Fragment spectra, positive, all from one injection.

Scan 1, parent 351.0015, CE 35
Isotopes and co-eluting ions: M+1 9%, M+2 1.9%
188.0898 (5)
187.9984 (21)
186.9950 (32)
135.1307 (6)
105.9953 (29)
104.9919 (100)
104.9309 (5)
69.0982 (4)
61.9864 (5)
Likely salt cluster ion: C8H12O8Na5+. Confidence 0.84. Retention 7.4 min.

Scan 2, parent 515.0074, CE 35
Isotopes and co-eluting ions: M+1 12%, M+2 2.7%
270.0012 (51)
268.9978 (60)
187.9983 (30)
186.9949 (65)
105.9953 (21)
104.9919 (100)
Likely salt cluster ion: C12H18O12Na7+. Confidence 0.65. Retention 7.4 min.

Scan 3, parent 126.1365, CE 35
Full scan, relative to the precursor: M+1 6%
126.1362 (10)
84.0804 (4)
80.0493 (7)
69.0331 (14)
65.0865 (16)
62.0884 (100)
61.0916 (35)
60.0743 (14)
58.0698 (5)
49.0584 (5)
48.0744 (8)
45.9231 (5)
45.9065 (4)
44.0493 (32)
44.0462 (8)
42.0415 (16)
No confident match or formula. Retention 7.4 min.

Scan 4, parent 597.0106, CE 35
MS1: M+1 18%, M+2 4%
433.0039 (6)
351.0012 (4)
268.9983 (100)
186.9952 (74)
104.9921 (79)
Likely salt cluster ion: C14H21O14Na8+. Confidence 0.94. Retention 7.4 min.

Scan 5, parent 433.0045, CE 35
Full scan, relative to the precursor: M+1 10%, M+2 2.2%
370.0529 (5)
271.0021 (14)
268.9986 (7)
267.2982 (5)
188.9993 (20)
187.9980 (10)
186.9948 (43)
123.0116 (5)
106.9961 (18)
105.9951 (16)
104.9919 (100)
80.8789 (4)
Likely salt cluster ion: C10H15O10Na6+. Confidence 0.68. Retention 7.4 min.

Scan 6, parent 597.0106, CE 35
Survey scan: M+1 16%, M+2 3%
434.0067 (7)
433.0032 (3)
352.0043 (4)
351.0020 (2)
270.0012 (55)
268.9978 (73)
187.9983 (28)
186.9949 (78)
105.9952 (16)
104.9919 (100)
Likely salt cluster ion: C14H21O14Na8+. Confidence 0.85. Retention 7.4 min.

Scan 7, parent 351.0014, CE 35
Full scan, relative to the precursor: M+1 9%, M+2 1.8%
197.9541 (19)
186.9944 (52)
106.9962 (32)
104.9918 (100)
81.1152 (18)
Likely salt cluster ion: C8H12O8Na5+. Confidence 0.80. Retention 7.4 min.

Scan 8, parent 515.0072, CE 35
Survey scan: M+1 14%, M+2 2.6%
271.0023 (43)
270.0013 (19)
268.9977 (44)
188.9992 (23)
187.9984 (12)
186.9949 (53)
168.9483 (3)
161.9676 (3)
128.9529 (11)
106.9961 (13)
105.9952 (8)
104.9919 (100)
Likely salt cluster ion: C12H18O12Na7+. Confidence 0.55. Retention 7.4 min.

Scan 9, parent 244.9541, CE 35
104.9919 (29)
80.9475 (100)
Likely salt cluster ion: C4H6O4ClNa4+. A better scan would help confirm this. Confidence 0.95. Retention 7.5 min.

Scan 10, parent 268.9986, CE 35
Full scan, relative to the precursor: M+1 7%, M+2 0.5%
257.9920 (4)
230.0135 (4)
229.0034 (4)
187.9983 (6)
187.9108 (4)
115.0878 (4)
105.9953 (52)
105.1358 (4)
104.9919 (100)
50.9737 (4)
Likely salt cluster ion: C6H9O6Na4+. Confidence 0.97. Retention 7.5 min.

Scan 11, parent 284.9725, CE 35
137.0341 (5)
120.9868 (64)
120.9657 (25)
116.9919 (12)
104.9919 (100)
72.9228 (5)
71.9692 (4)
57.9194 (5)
Likely salt cluster ion: C4H9O8PNa3+. Confidence 0.97. Retention 7.5 min.

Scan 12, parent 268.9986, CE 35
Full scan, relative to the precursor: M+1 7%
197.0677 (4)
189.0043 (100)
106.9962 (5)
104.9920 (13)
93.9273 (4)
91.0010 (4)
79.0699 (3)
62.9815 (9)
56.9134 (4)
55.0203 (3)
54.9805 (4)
Likely salt cluster ion: C6H9O6Na4+. A better scan would help confirm this. Confidence 0.95. Retention 7.5 min.

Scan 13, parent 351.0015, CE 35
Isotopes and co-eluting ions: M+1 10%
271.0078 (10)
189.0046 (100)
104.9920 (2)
Likely salt cluster ion: C8H12O8Na5+. A better scan would help confirm this. Confidence 0.79. Retention 7.5 min.

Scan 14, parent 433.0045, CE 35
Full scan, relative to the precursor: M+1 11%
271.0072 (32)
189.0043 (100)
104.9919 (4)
Likely salt cluster ion: C10H15O10Na6+. A better scan would help confirm this. Confidence 0.85. Retention 7.5 min.

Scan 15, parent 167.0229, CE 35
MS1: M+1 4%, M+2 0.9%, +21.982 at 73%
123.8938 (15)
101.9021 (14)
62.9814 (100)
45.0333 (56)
Reads as inorganic or metal-containing ion. Confidence 0.65. Retention 7.5 min.

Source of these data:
Species: Homo sapiens
MS platform: Thermo Orbitrap Fusion Lumos Tribrid
Material: bone marrow serum
Time: day 28 after CAR T infusion
Clinical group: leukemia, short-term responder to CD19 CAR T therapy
Treatment: CD19 CAR T cell therapy
Method: HILIC positive
Run details: sample source: Bone marrow serum
Title: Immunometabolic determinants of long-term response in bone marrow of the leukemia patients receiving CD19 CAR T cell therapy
